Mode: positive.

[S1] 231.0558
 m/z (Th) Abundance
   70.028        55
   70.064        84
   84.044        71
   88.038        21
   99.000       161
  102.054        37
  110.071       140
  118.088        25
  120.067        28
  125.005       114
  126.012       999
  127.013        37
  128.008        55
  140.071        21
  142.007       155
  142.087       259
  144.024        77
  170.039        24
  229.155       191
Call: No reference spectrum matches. Candidate ion formulas, none certain: C7H11N4O3S+ 0.17. Fragments with one fitting formula: 70.064 C4H8N+, 70.028 C3H4NO+. Eluted at 21 s.

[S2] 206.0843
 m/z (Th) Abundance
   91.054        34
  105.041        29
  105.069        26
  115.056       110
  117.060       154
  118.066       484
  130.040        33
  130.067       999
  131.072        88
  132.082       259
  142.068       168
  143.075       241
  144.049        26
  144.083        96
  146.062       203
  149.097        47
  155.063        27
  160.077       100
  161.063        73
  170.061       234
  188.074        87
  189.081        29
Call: Likely Indolelactic acid, O=C(O)C(O)Cc1c[nH]c2ccccc12 (C11H11NO3, [M+H]+). Eluted at 185 s.
Ranked candidates for C11H11NO3 [M+H]+: Indolelactic acid, O=C(O)C(O)Cc1c[nH]c2ccccc12 0.90; not listed 0.10
Peaks: 115.056: C9H7+ (C2H5NO3 lost); 118.066: C8H8N+ (piece *c1c[nH]c2ccccc12); 130.067: C9H8N+ indolylmethyl (quinolinium); 132.082: C9H10N+ (piece *Cc1c[nH]c2ccccc12); 142.068: C10H8N+ (CH2O2 + H2O lost); 144.083: C10H10N+ (CH2O3 lost); 146.062: C9H8NO+ (C2H4O2 lost); 160.077: C10H10NO+ (CH2O2 lost); 170.061: C11H8NO+ (2 H2O lost)

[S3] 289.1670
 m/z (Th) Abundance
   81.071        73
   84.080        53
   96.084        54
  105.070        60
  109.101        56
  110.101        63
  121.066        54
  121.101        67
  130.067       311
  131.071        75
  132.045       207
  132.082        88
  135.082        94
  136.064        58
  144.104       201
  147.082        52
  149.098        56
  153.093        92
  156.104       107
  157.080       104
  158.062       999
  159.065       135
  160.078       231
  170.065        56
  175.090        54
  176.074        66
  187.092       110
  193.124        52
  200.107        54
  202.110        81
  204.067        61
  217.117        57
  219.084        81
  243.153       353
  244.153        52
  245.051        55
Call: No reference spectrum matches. No confident formula. Fragments with one fitting formula: 144.104 C7H14NO2+, 84.080 C5H10N+, 81.071 C6H9+. Eluted at 195 s.

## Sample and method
Sample origin: Homo sapiens
Instrument: maXis
Preparation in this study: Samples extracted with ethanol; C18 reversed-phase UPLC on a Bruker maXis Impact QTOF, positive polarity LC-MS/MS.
This injection: clinical group: healthy late preterm infant; method: C18 RP-UPLC maXis Impact positive mode; material: feces
